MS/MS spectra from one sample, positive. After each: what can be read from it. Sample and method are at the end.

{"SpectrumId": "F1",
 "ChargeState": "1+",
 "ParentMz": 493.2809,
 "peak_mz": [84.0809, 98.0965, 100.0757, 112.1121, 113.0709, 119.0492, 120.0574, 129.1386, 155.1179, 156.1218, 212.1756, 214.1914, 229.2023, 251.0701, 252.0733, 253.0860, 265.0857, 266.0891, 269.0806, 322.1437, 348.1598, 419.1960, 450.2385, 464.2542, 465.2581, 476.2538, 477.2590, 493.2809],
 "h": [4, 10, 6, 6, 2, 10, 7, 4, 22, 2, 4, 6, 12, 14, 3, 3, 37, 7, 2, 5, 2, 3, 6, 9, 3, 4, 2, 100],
 "ion": ["C5H10N+", "C6H12N+", "C5H10NO+", "C7H14N+", "C5H9N2O+", "C8H7O+", "C8H8O+•", "C7H17N2+", "C8H15N2O+", "", "C11H22N3O+", "C11H24N3O+", "C11H25N4O+", "C16H11O3+", "", "C16H13O3+", "C17H13O3+", "", "C16H13O4+", "C20H20NO3+", "C22H22NO3+", "C25H27N2O4+ (loss of C3H10N2)", "C26H32N3O4+ (loss of C2H5N)", "C27H34N3O4+ (loss of CH3N)", "", "C28H34N3O4+ (loss of NH3)", "", "precursor"]}
-> [M+H]+ of C28H36N4O4; a weak lead is O=C1C2c3cc(ccc3OC2c2ccc(O)cc2)C2CC(O)=NCCCN1CCCCNCCCN2 or something close to it. Class: 2-arylbenzofuran flavonoids. Elutes at 133 s.
Chance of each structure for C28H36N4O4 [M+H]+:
O=C1C2c3cc(ccc3OC2c2ccc(O)cc2)C2CC(O)=NCCCN1CCCCNCCCN2, p=35%
O=C1CC2NCCCNCCCCN(CCCN1)C(=O)C=Cc1ccc(O)c(c1)Oc1ccc2cc1, p=12%
O=C1CC2NCCCNCCCCN(CCCN1)C(=O)C1c3c(cccc32)OC1c1ccc(O)cc1, p=11%
O=C1CC2NCCCCNCCCN(CCCN1)C(=O)C1c3cc2ccc3OC1c1ccc(O)cc1, p=6%
none of these, p=36%

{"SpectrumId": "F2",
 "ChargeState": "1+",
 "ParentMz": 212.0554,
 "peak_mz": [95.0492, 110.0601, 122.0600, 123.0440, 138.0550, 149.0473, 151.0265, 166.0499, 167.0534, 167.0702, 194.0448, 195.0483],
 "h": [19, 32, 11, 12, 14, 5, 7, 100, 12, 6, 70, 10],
 "ion": ["C6H7O+", "C6H8NO+", "C7H8NO+ (loss of C2H2O4)", "C7H7O2+ (loss of C2H3NO3)", "C7H8NO2+ (loss of C2H2O3)", "", "", "C8H8NO3+ (loss of CH2O2)", "", "", "C9H8NO4+ (loss of H2O)", ""]}
-> [M+H]+ of C9H9NO5, probably DIMBOA, COc1ccc2c(c1)OC(O)C(=O)N2O. Class: Benzoxazines. Elutes at 129 s.
Chance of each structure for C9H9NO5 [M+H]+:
DIMBOA, COc1ccc2c(c1)OC(O)C(=O)N2O, p=79%
none of these, p=21%

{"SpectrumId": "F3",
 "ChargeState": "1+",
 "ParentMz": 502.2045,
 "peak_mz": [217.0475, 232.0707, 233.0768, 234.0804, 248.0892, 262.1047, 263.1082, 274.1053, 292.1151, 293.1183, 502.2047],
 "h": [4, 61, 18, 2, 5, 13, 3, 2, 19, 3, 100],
 "ion": ["C10H10NaO4+", "C11H13NaO4+•", "", "", "C11H15NNaO4+", "C12H17NNaO4+", "", "", "C13H19NNaO5+", "", "precursor"]}
-> C24H33NNaO9+; most likely C24H33NO9 as [M+Na]+. No structure assigned. Elutes at 147 s.
Chance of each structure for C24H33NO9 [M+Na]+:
COc1cc(C(NCCO)C(CO)Oc2c(OC)cc(C=CCO)cc2OC)cc(OC)c1O (in silico), p=20%
none of these, p=80%

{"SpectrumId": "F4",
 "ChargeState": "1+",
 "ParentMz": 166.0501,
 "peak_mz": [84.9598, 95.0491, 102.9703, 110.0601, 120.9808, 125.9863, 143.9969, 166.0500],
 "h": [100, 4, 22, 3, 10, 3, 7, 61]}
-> Composition C8H8NO3+; not identified further. Possibly formed in the source. Much of the strong signal is not assigned to this ion. Elutes at 150 s.

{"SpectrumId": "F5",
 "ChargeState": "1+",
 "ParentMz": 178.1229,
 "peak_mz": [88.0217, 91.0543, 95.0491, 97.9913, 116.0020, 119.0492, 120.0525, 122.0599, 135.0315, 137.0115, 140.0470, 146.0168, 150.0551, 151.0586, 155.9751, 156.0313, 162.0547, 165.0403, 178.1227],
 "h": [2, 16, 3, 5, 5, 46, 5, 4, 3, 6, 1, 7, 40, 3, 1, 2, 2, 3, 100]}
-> Composition C11H16NO+; not identified further. Elutes at 150 s.

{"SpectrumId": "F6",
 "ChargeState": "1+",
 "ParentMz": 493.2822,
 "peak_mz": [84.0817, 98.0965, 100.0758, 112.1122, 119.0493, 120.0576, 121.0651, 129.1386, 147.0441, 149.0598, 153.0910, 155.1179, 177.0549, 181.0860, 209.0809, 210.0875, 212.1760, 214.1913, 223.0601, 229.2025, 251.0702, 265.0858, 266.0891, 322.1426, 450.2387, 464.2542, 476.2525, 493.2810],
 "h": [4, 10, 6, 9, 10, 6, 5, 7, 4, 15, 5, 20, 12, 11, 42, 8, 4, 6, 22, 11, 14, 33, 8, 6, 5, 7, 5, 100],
 "ion": ["C5H10N+", "C6H12N+", "C5H10NO+", "C7H14N+", "C8H7O+", "C8H8O+•", "C8H9O+", "C7H17N2+", "C9H7O2+", "C9H9O2+", "C9H13O2+", "C8H15N2O+", "C10H9O3+", "C10H13O3+", "C11H13O4+", "C9H12N3O3+", "C11H22N3O+", "C11H24N3O+", "", "C11H25N4O+", "C16H11O3+", "C17H13O3+", "", "", "C26H32N3O4+ (loss of C2H5N)", "C27H34N3O4+ (loss of CH3N)", "", "precursor"]}
-> [M+H]+ of C28H36N4O4; a weak lead is O=C1C2c3cc(ccc3OC2c2ccc(O)cc2)C2CC(O)=NCCCN1CCCCNCCCN2 or something close to it. Elutes at 145 s.
Chance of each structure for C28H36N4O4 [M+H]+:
O=C1C2c3cc(ccc3OC2c2ccc(O)cc2)C2CC(O)=NCCCN1CCCCNCCCN2, p=38%
O=C1CC2NCCCNCCCCN(CCCN1)C(=O)C=Cc1ccc(O)c(c1)Oc1ccc2cc1, p=12%
O=C1CC2NCCCNCCCCN(CCCN1)C(=O)C1c3c(cccc32)OC1c1ccc(O)cc1, p=6%
none of these, p=44%

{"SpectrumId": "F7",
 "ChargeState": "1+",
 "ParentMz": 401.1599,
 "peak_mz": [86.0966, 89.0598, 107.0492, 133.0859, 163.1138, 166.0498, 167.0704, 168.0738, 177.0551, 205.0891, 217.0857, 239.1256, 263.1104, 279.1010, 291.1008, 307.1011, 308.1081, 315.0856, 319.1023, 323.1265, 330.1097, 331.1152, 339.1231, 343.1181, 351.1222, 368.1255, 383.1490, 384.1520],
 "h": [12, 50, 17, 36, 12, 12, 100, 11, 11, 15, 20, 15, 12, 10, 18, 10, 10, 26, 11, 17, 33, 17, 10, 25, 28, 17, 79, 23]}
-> Losses from the precursor: H2O to 383.1490. Fragments with one fitting formula: 133.0859 C6H13O3+, 107.0492 C7H7O+, 89.0598 C4H9O2+, 86.0966 C5H12N+. Elutes at 129 s.

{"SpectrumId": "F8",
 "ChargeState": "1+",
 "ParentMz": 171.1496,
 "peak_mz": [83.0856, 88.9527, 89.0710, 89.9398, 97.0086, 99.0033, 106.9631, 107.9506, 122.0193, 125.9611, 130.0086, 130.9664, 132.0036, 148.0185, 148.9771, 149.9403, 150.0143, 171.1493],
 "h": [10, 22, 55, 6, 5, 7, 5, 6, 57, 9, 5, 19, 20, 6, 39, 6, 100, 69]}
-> Ion formula probably C9H19N2O+. This ion alone may not settle the call. Much of the strong signal is not assigned to this ion. Elutes at 147 s.

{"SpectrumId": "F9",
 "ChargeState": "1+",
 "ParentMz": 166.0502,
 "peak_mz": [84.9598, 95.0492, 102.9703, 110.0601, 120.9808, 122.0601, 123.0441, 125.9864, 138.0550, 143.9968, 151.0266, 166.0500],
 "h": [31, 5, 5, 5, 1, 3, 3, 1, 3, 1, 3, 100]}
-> Composition C8H8NO3+; not identified further. Possibly formed in the source. Elutes at 156 s.

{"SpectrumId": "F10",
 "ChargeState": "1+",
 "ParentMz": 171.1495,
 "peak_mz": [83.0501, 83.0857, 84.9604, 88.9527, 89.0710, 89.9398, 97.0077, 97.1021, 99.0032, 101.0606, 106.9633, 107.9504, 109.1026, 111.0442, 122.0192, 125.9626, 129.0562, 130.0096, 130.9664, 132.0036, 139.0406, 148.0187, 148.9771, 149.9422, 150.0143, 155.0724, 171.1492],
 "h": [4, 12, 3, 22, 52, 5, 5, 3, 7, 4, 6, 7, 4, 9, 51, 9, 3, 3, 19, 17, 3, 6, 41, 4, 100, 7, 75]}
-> Composition C9H19N2O+; not identified further. This ion alone may not settle the call. Much of the strong signal is not assigned to this ion. Elutes at 140 s.

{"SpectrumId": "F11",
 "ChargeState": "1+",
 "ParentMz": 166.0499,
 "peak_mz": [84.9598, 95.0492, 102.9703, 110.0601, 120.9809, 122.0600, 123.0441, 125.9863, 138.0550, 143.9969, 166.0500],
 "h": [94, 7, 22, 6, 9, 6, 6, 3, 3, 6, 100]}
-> Composition C8H8NO3+; not identified further. Possibly formed in the source. Much of the strong signal is not assigned to this ion. Elutes at 132 s.

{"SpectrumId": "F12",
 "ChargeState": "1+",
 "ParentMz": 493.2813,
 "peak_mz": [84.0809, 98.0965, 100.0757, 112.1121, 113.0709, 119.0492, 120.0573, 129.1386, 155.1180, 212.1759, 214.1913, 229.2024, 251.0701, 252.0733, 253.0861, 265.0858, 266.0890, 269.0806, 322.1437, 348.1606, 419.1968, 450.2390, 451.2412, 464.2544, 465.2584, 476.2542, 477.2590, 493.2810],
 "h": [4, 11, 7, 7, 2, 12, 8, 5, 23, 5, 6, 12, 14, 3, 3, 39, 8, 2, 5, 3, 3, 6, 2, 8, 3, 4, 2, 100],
 "ion": ["C5H10N+", "C6H12N+", "C5H10NO+", "C7H14N+", "C5H9N2O+", "C8H7O+", "C8H8O+•", "C7H17N2+", "C8H15N2O+", "C11H22N3O+", "C11H24N3O+", "C11H25N4O+", "C16H11O3+", "", "C16H13O3+", "C17H13O3+", "", "C16H13O4+", "C20H20NO3+", "C22H22NO3+", "C25H27N2O4+ (loss of C3H10N2)", "C26H32N3O4+ (loss of C2H5N)", "", "C27H34N3O4+ (loss of CH3N)", "", "C28H34N3O4+ (loss of NH3)", "", "precursor"]}
-> [M+H]+ of C28H36N4O4; a weak lead is O=C1C2c3cc(ccc3OC2c2ccc(O)cc2)C2CC(O)=NCCCN1CCCCNCCCN2 or something close to it. Class: 2-arylbenzofuran flavonoids. Elutes at 139 s.
Chance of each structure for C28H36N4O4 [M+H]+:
O=C1C2c3cc(ccc3OC2c2ccc(O)cc2)C2CC(O)=NCCCN1CCCCNCCCN2, p=35%
O=C1CC2NCCCNCCCCN(CCCN1)C(=O)C=Cc1ccc(O)c(c1)Oc1ccc2cc1, p=12%
O=C1CC2NCCCNCCCCN(CCCN1)C(=O)C1c3c(cccc32)OC1c1ccc(O)cc1, p=11%
O=C1CC2NCCCCNCCCN(CCCN1)C(=O)C1c3cc2ccc3OC1c1ccc(O)cc1, p=6%
none of these, p=36%

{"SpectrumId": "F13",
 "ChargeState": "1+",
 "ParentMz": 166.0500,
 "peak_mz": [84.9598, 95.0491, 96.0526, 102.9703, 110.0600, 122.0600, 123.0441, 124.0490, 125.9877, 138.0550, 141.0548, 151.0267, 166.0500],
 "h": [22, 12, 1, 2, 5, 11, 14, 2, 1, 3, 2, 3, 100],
 "ion": ["", "C6H7O+ (loss of C2HNO2)", "", "", "C6H8NO+ (loss of C2O2)", "C7H8NO+ (loss of CO2)", "C7H7O2+ (loss of HNCO)", "", "", "C7H8NO2+ (loss of CO)", "", "C7H5NO3+•", "precursor"]}
-> Composition C8H8NO3+; not identified further. Class: Benzoxazoles. Possibly formed in the source. Elutes at 144 s.

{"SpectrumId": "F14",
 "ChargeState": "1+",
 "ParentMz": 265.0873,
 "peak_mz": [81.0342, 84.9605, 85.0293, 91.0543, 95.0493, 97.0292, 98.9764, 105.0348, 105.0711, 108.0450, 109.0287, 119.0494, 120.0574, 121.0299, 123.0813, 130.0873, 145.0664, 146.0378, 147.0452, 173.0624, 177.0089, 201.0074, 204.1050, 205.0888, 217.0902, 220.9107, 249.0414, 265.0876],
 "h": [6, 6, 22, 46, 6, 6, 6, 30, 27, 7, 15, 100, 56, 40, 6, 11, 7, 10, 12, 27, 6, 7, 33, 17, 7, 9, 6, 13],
 "ion": ["C5H5O+", "", "C4H5O2+", "C7H7+", "C6H7O+", "C5H5O2+", "", "", "", "", "C6H5O2+", "C8H7O+", "C8H8O+•", "", "", "", "", "", "", "", "", "", "", "", "", "", "", "precursor"]}
-> Ion formula probably C17H13O3+. Elutes at 135 s.

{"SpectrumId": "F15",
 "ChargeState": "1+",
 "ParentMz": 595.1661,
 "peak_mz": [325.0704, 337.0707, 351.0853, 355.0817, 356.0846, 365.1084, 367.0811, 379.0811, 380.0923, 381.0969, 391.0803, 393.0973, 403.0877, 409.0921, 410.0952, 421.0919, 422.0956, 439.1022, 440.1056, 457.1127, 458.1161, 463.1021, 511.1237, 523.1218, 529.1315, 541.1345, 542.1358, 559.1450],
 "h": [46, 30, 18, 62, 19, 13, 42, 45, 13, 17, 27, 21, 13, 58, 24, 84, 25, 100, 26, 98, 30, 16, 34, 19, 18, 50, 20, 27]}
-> Composition C27H31O15+; not identified further. Elutes at 137 s.

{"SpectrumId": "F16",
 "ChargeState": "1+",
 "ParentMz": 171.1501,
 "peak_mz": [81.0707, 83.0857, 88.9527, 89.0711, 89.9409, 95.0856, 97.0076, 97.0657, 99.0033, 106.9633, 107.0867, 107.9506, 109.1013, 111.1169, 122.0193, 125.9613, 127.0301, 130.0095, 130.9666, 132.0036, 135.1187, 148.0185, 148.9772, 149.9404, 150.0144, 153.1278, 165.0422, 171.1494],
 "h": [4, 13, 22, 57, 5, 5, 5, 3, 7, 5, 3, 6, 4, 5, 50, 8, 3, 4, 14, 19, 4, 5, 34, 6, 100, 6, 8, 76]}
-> Fragments with one fitting formula: 89.0711 C3H9N2O+, 83.0857 C6H11+. Elutes at 157 s.

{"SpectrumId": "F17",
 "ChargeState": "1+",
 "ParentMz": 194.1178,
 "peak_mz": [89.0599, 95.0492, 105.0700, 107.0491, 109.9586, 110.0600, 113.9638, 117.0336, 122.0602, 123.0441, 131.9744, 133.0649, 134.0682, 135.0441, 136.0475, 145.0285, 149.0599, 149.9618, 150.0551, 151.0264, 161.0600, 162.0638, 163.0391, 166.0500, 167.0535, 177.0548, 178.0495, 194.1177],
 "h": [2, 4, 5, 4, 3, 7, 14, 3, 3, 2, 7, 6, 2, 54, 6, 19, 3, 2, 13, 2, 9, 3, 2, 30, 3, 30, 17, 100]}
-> Ion formula probably C11H16NO2+. Elutes at 156 s.

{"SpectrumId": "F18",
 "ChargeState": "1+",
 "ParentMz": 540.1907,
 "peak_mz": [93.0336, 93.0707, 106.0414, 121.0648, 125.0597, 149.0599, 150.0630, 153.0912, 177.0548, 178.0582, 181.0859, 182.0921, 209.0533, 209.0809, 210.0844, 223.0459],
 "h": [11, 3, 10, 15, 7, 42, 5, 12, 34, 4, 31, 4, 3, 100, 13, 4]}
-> Fragments with one fitting formula: 125.0597 C7H9O2+, 121.0648 C8H9O+, 93.0336 C6H5O+. Elutes at 149 s.

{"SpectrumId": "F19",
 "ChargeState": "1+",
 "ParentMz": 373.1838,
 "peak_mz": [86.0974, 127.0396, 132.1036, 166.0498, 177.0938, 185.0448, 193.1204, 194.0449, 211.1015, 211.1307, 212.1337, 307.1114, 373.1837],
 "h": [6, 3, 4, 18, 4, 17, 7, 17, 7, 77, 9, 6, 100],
 "ion": ["", "", "", "", "", "C8H9O5+", "C10H18NaO2+", "", "", "C10H20NaO3+", "", "", "precursor"]}
-> Ion formula probably C16H30NaO8+. Elutes at 149 s.

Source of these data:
Source: Zea mays
Instrument: Q-Exactive
Preparation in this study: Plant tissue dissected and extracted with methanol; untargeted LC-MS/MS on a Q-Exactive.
Extract: methanol
Material: corn plant tissue
Treatment: untreated control
Dataset: Corn-Bacillus Interaction V
Accession: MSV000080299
